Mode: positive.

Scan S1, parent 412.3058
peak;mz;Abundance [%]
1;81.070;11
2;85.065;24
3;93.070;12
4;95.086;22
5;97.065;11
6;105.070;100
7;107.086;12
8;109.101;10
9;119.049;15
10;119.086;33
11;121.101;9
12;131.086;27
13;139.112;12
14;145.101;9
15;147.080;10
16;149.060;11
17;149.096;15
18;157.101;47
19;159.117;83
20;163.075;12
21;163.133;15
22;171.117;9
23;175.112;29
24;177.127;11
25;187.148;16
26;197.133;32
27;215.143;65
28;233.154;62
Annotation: Tentative composition C23H42NO5+. Estimated probability 0.52. Retention time: 10.4 min.
Peak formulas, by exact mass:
  215.143 = C15H19O+
  197.133 = C15H17+
  187.148 = C14H19+
  177.127 = C12H17O+
  175.112 = C12H15O+
  171.117 = C13H15+
  163.133 = C8H19O3+
  163.075 = C10H11O2+
  159.117 = C12H15+
  157.101 = C12H13+
  149.096 = C10H13O+
  149.060 = C9H9O2+
  147.080 = C10H11O+
  145.101 = C11H13+
  139.112 = C9H15O+
  131.086 = C10H11+
  121.101 = C9H13+
  119.086 = C9H11+
  119.049 = C8H7O+
  109.101 = C8H13+
  107.086 = C8H11+
  105.070 = C8H9+
  97.065 = C6H9O+
  95.086 = C7H11+
  93.070 = C7H9+
  85.065 = C5H9O+
  81.070 = C6H9+

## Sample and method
Source given for the study: environmental samples
Instrument: Q Exactive
Study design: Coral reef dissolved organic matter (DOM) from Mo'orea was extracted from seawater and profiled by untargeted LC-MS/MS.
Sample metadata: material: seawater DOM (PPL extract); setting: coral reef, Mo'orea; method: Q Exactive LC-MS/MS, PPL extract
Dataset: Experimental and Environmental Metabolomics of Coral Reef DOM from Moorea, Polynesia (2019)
